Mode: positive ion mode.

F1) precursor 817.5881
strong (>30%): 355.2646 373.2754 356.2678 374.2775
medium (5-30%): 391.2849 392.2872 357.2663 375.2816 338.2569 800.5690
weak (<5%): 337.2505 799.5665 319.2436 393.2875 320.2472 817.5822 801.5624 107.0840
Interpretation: Ion formula C48H81O10+; adduct and structure open. RT 812 s.

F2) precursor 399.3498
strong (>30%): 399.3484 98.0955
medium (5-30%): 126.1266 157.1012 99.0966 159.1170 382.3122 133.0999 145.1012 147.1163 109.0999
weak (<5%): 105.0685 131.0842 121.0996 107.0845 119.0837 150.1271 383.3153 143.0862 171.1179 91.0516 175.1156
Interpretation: Fragments with one fitting formula: 159.1170 C12H15+, 157.1012 C12H13+, 150.1271 C10H16N+, 147.1163 C11H15+, 145.1012 C11H13+, 133.0999 C10H13+, 131.0842 C10H11+, 126.1266 C8H16N+, 109.0999 C8H13+, 107.0845 C8H11+, 98.0955 C6H12N+. RT 774 s.

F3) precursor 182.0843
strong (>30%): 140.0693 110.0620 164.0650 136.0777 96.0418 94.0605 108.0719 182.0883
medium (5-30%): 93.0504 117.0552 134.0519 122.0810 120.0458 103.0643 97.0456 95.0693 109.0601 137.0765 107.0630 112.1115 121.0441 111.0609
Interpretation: Mass differences fit CH2O2 to 136.0777. Fragments with one fitting formula: 122.0810 C4H12NO3+. RT 827 s.

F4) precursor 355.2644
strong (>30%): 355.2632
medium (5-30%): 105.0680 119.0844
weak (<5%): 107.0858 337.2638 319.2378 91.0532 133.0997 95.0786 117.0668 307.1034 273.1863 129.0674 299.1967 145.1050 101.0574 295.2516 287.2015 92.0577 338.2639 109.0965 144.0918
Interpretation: Best ion formula, uncertain: C24H35O2+. A better scan would help confirm this. RT 813 s.

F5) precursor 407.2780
strong (>30%): 353.2466 [C24H33O2+ (loss of 3 H2O)]
medium (5-30%): 307.2413 [C23H31+] 371.2533 335.2473 325.2580 105.0663 130.0638 372.2455 354.2541 [C24H34O2+•] 390.1115 348.1111 107.0855 [C8H11+] 389.2480 370.2415 297.1901 343.1158 117.0725
weak (<5%): 103.0514 288.1223 390.2755 121.0605 268.1689
Interpretation: Ion C24H39O5+, likely [M+H]+ of C24H38O5; structure open. A better scan would help confirm this. RT 778 s.
Structure candidates for C24H38O5 [M+H]+, most likely first: 3-alpha-7-beta-12-keto, CC(CCC(=O)O)C1CCC2C3C(O)CC4CC(O)CCC4(C)C3CC(=O)C12C (6%); 7-Ketodeoxycholic acid, CC(CCC(=O)O)C1CCC2C3C(=O)CC4CC(O)CCC4(C)C3CC(O)C12C (4%); 3alpha,9alpha-Dihydroxy-11-oxo-5beta-cholan-24-oic Acid, CC(CCC(=O)O)C1CCC2C3CCC4CC(O)CCC4(C)C3(O)C(=O)CC12C (3%); not listed (87%)

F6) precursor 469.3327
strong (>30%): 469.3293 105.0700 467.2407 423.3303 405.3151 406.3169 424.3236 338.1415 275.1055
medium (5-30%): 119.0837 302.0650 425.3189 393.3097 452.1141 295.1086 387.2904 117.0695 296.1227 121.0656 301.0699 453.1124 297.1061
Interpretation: Best ion formula, uncertain: C30H45O4+. Much of the strong signal is not assigned to this ion. RT 757 s.

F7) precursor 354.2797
strong (>30%): 337.2518 [C24H33O+ (loss of NH3)] 354.2798 [C24H36NO+ (precursor)]
medium (5-30%): 338.2593 [C24H34O+•] 319.2400 [C24H31+ (loss of H2O + NH3)] 118.0625 105.0715 295.2227 100.0730 109.0967 131.0807 117.0625 132.0797 [C9H10N+] 320.2436 107.0779 95.0872 352.2281 91.0496 293.2278
weak (<5%): 103.0550 301.2145 300.2331 121.0973
Interpretation: Best ion formula, uncertain: C24H36NO+. RT 865 s.

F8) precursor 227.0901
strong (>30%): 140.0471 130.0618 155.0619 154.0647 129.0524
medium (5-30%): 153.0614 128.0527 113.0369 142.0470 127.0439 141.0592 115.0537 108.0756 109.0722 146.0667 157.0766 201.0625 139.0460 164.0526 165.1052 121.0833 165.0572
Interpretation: Fragments with one fitting formula: 115.0537 C9H7+. RT 742 s.

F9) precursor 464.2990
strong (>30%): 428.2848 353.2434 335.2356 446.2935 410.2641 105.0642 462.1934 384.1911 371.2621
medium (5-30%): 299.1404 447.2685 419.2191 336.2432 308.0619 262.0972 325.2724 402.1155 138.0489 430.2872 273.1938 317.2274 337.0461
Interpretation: Best ion formula, uncertain: C26H42NO6+. A better scan would help confirm this. Much of the strong signal is not assigned to this ion. RT 784 s.

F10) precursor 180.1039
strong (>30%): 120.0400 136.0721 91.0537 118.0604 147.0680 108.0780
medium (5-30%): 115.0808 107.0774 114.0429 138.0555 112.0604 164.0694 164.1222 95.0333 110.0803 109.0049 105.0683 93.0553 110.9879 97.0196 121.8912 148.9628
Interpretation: Best ion formula, uncertain: C10H14NO2+. A better scan would help confirm this. Much of the strong signal is not assigned to this ion. RT 823 s.

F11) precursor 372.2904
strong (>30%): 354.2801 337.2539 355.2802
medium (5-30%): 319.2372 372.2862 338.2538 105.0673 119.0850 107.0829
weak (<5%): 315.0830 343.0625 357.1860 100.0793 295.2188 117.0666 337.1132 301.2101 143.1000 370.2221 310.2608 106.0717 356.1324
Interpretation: Best ion formula, uncertain: C24H38NO2+. Another ion of the same compound would help confirm this. RT 864 s.

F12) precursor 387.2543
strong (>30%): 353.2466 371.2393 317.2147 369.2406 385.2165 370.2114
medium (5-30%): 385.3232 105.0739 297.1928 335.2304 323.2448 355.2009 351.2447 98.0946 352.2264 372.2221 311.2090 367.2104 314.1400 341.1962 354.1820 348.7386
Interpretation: Best ion formula, uncertain: C24H35O4+. Much of the strong signal is not assigned to this ion. RT 840 s.

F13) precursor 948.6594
strong (>30%): 413.2851 412.2897 [C19H42NO8+] 466.3177 [C32H40N3+] 933.6362 932.6226 [C52H88N2O12+•] 467.3199 [C23H47O9+] 431.3015 430.2947 [C26H40NO4+] 488.2892
medium (5-30%): 414.2931 [C21H40N3O5+] 483.3432 484.3491 [C29H46N3O3+] 934.6389 448.3065 338.2538 [C16H36NO6+] 337.2523 [C24H33O+] 432.2992 [C28H38N3O+] 449.3169 339.2764 [C23H35N2+] 485.3490 [C33H45N2O+] 468.3185 [C28H42N3O3+] 485.2313
Interpretation: Likely glycocholic acid, CC(CCC(=O)NCC(=O)O)C1CCC2C3C(O)CC4CC(O)CCC4(C)C3CC(O)C12C or a close isomer (C26H43NO6, [2M+NH4]+). Likely class: Steroids and steroid derivatives. Another ion of the same compound would help confirm this. RT 861 s.

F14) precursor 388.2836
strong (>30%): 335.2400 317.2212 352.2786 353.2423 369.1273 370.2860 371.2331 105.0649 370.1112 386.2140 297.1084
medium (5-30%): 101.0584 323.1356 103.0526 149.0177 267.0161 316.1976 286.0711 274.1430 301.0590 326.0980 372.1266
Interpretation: Mass differences fit H2O + NH3 to 353.2423. Fragments with one fitting formula: 105.0649 C3H9N2O2+. RT 784 s.

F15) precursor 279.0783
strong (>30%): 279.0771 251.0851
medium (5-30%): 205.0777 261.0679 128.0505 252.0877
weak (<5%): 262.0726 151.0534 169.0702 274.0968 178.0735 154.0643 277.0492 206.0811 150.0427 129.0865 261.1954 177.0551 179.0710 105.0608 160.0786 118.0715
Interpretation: Ion formula C16H11N2O3+; adduct and structure open. A better scan would help confirm this. RT 894 s.

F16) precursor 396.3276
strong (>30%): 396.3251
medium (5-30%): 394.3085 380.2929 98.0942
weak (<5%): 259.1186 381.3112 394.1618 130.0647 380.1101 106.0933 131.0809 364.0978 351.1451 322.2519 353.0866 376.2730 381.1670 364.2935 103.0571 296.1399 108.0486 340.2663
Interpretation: Best ion formula, uncertain: C27H42NO+. RT 758 s.

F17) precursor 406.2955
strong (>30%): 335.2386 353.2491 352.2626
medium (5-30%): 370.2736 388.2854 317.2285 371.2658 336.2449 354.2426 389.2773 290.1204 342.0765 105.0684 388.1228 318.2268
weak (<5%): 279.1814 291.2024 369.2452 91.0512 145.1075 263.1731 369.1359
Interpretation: Best ion formula, uncertain: C24H40NO4+. RT 783 s.

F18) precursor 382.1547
strong (>30%): 382.1549 [C16H24N5O4S+ (precursor)]
medium (5-30%): 134.0455 [C5H4N5+] 250.1129 [C13H18N2OS+•]
weak (<5%): 182.0531 319.1085 251.1189 152.0567 [C5H6N5O+] 107.0367 [C6H5NO+•] 135.0438 [C8H7O2+] 252.1021 [C11H16N4OS+•] 165.0260 109.0480 140.0229 380.1740 380.3259 167.0240 314.0933
Interpretation: [M+H]+ of C16H23N5O4S, probably CSc1nc(NCC=C(C)C)c2ncn(C3OC(CO)C(O)C3O)c2n1. Likely class: Purine nucleosides. RT 822 s.
Structure candidates for C16H23N5O4S [M+H]+, most likely first: CSc1nc(NCC=C(C)C)c2ncn(C3OC(CO)C(O)C3O)c2n1 (72%); not listed (28%)

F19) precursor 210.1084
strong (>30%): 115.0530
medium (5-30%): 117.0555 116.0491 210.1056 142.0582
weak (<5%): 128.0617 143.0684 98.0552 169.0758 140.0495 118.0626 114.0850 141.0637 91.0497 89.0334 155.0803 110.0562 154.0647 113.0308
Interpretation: No annotation. RT 869 s.

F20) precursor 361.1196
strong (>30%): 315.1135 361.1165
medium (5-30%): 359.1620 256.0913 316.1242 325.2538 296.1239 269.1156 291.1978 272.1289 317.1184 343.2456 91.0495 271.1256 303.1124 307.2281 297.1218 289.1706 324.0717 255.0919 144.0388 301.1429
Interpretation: Best ion formula, uncertain: C21H17N2O4+. RT 837 s.

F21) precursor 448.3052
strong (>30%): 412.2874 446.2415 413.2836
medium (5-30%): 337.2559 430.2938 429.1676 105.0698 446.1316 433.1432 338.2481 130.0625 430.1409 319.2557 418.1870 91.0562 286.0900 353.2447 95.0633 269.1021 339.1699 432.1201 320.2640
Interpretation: Best ion formula, uncertain: C26H42NO5+. RT 859 s.

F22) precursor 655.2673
strong (>30%): 518.1802 [C29H28NO8+] 488.1687 [C28H26NO7+] 489.1769 [C31H25N2O4+] 323.0926 [C22H13NO2+•] 655.2686 [C37H39N2O9+ (precursor)] 519.1910 [C32H27N2O5+]
medium (5-30%): 490.1871 [C31H26N2O4+•] 460.1858 394.1272 [C22H20NO6+] 321.0801 324.0929 313.0980 [C25H13+] 282.0862 [C17H14O4+•] 491.1881 653.2561 461.1729 [C31H25O4+] 364.1281 121.0608 [C3H9N2O3+] 353.0928 433.1631 [C26H25O6+] 315.1356 [C22H19O2+] 328.0669
Interpretation: Best ion formula, uncertain: C37H39N2O9+. RT 751 s.

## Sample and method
Organism: Bacteria (unidentified marine isolate)
Mass spectrometer: micrOTOF-Q II
Sample metadata: medium: A1 liquid medium; insecticidal activity class: C; method: C18 reverse phase, ESI positive, micrOTOF-Q II; material: bacterial culture extract; setting: cnidarian-associated; extract: ethyl acetate
Project: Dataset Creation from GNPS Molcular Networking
